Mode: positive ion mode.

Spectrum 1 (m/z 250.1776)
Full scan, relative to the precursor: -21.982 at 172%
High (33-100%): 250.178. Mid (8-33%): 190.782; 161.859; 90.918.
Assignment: The ion is C13H25NNaO2+. Another ion of the same compound would help confirm this. It comes off at 12.7 min. Collision energy 30.

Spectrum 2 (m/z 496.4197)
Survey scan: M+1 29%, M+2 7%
High (33-100%): 89.060; 133.086. Mid (8-33%): 214.069; 177.112; 214.057; 283.175 [C12H27O7+]. Low (0-8%): 71.040; 285.257; 278.968; 94.969; 425.727; 476.951; 75.890; 208.830; 80.066; 86.919; 218.789.
Assignment: Best ion formula, uncertain: C26H58NO7+. This spectrum alone may not be enough to confirm it. Confidence 0.81. It comes off at 12.8 min. Collision energy 30.
Possible structures for C26H54O7 [M+NH4]+ (probability): 3,6,9,12,15,18-Hexaoxadotriacontan-1-ol, CCCCCCCCCCCCCCOCCOCCOCCOCCOCCOCCO (0.27); other (0.73)

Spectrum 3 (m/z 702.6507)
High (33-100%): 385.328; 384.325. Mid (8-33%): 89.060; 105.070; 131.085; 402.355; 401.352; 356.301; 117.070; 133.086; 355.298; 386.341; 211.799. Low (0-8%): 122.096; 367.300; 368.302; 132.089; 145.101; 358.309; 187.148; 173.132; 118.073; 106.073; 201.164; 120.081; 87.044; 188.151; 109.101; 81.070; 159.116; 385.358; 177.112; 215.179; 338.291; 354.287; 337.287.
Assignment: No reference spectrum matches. No formula scored well. Fragments with one fitting formula: 133.086 C6H13O3+, 131.085 C10H11+, 122.096 C8H12N+, 117.070 C9H9+, 105.070 C8H9+, 89.060 C4H9O2+. Possible markers: 89.060 (polyethylene glycol unit). The spectrum may be mixed. It comes off at 12.8 min. Collision energy 30.

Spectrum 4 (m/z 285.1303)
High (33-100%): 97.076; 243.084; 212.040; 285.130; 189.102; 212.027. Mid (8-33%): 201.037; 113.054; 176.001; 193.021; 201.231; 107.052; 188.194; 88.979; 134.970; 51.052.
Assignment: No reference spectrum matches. No formula scored well. Losses from the precursor: C3H6 to 243.084. It comes off at 12.8 min. Collision energy 30.

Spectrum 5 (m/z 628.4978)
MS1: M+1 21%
High (33-100%): 89.060 [C4H9O2+]; 210.231; 133.086 [C6H13O3+]. Mid (8-33%): 210.219; 177.112 [C8H17O4+]; 91.058; 491.808; 486.343. Low (0-8%): 92.045; 202.965; 159.062.
Assignment: Best ion formula, uncertain: C32H70NO10+. Confidence 0.55. It comes off at 12.8 min. Collision energy 30.
Possible structures for C32H66O10 [M+NH4]+ (probability): CCCCCCCCCCCCCCOCCOCCOCCOCCOCCOCCOCCOCCOCCO (0.39); other (0.61)

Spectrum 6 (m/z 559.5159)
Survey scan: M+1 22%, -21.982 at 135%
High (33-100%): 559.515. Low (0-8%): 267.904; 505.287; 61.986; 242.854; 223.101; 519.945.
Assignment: The ion is C34H68N2NaO2+. Another ion of the same compound would help confirm this. It comes off at 12.8 min. Collision energy 30.

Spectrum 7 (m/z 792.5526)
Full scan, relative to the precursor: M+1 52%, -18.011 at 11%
High (33-100%): 210.804; 95.086 [C7H11+]; 184.073 [C5H15NO4P+]; 91.054 [C7H7+]; 71.086 [C5H11+]; 81.070 [C6H9+]; 67.055 [C5H7+]; 210.817; 109.101 [C8H13+]; 57.071 [C4H9+]; 85.102 [C6H13+]; 131.085 [C10H11+]; 651.534; 93.070 [C7H9+]; 111.092; 83.086 [C6H11+]. Mid (8-33%): 119.086 [C9H11+]; 97.101 [C7H13+]; 117.070 [C9H9+]; 105.070 [C8H9+]; 69.070 [C5H9+]; 107.086 [C8H11+]; 79.055 [C6H7+]; 145.101 [C11H13+]; 341.304; 89.060; 130.159 [C8H20N+]; 133.101 [C10H13+]; 111.117 [C8H15+]; 143.085 [C11H11+]; 155.086 [C12H11+]; 123.117 [C9H15+]; 426.970; 188.938; 549.368; 147.117 [C11H15+].
Assignment: The ion is C45H79NO8P+. Confidence 0.99. It comes off at 12.8 min. Collision energy 30.

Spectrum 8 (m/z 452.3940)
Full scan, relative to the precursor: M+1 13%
High (33-100%): 89.060; 133.086. Mid (8-33%): 239.149 [C10H23O6+]. Low (0-8%): 145.122 [C8H17O2+]; 155.070 [C8H11O3+]; 177.112; 409.014; 413.882; 346.022; 349.236; 344.273; 175.083.
Assignment: [M+NH4]+ of C24H50O6; a weak lead is CCCCCCCCCCCCCCOCCOCCOCCOCCOCCO or something close to it. Likely class: Organooxygen compounds. Confidence 0.52. It comes off at 12.8 min. Collision energy 30.
Possible structures for C24H50O6 [M+NH4]+ (probability): CCCCCCCCCCCCCCOCCOCCOCCOCCOCCO (0.42); other (0.58)

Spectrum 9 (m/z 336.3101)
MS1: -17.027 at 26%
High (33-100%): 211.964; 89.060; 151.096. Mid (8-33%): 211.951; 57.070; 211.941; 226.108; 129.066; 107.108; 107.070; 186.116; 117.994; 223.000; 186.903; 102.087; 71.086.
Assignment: Best ion formula, uncertain: C18H42NO4+. This spectrum alone may not be enough to confirm it. Much of the strong signal is not assigned to this ion. It comes off at 12.8 min. Collision energy 30.

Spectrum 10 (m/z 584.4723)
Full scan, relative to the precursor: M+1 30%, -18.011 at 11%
High (33-100%): 89.060 [C4H9O2+]; 133.086 [C6H13O3+]. Mid (8-33%): 177.112 [C8H17O4+]. Low (0-8%): 87.044 [C4H7O2+]; 137.179; 478.021; 436.412; 274.014; 517.510; 64.948.
Assignment: [M+NH4]+ of C30H62O9; a weak lead is CCCCCCCCCCCCCCOCCOCCOCCOCCOCCOCCOCCOCCO or something close to it. Likely class: Organooxygen compounds. Confidence 0.52. It comes off at 12.8 min. Collision energy 30.
Possible structures for C30H62O9 [M+NH4]+ (probability): CCCCCCCCCCCCCCOCCOCCOCCOCCOCCOCCOCCOCCO (0.45); other (0.55)

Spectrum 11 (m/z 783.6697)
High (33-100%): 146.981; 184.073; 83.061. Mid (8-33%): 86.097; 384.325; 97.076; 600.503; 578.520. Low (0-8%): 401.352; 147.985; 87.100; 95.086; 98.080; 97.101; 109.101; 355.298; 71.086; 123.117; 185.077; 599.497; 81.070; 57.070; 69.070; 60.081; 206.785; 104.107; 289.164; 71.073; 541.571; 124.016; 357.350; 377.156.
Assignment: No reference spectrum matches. No formula scored well. Fragments with one fitting formula: 97.076 C5H9N2+, 86.097 C5H12N+, 83.061 C4H7N2+. The spectrum may be mixed. It comes off at 12.8 min. Collision energy 30.

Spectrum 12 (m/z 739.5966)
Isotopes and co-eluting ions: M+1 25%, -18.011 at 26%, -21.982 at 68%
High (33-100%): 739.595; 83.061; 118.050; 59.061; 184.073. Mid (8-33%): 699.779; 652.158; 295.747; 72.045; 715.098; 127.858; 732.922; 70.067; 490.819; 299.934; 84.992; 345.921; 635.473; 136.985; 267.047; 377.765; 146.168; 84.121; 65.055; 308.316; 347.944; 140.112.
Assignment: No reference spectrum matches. No formula scored well. Fragments with one fitting formula: 118.050 C4H8NO3+, 83.061 C4H7N2+, 72.045 C3H6NO+. It comes off at 12.8 min. Collision energy 30.

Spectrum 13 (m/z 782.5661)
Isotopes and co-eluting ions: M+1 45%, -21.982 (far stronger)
High (33-100%): 146.981 [C2H5NaO4P+]. Mid (8-33%): 86.097 [C5H12N+]; 97.076; 184.073; 599.499; 577.518 [C35H70NaO4+]. Low (0-8%): 95.086; 83.086; 57.070; 109.101; 467.252; 81.070; 71.086; 98.080; 265.252; 121.101; 85.101; 71.073; 97.101; 135.117; 104.107; 239.236; 111.117; 69.070; 67.055; 441.237; 123.117.
Assignment: Ion C42H82NNaO8P+, likely [M+Na]+ of C42H82NO8P; structure open. Likely class: Glycerophospholipids. Confidence 0.71. It comes off at 12.8 min. Collision energy 30.

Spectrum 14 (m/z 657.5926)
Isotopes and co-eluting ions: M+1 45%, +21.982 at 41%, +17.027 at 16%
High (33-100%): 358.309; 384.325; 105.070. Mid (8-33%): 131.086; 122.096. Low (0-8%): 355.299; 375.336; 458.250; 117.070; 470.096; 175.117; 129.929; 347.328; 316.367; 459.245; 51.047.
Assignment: Best ion formula, uncertain: C42H77N2O3+. It comes off at 12.8 min. Collision energy 30.

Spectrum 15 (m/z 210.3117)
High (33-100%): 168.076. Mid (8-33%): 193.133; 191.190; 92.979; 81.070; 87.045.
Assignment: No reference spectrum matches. No formula scored well. The spectrum may be mixed. It comes off at 12.8 min. Collision energy 30.

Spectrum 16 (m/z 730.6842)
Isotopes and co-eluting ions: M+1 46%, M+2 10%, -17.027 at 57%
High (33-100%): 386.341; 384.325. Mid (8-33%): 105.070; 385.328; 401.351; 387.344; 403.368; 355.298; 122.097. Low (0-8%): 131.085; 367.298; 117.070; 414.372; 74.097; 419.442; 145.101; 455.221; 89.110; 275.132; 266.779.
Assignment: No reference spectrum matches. No formula scored well. Fragments with one fitting formula: 131.085 C10H11+, 122.097 C8H12N+, 117.070 C9H9+, 105.070 C8H9+. It comes off at 12.9 min. Collision energy 30.

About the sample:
Instrument: Thermo Q Exactive HF-X Orbitrap
This injection: method: reversed phase C30, polarity switching; run type: pooled QC; sec fraction: QC Pool; sample source: Plasma VLDL Fraction; material: Blood (plasma); chromatography: Reversed phase; Thermo Accucore C30 (150 x 2.1 mm, 2.6 µm)
Data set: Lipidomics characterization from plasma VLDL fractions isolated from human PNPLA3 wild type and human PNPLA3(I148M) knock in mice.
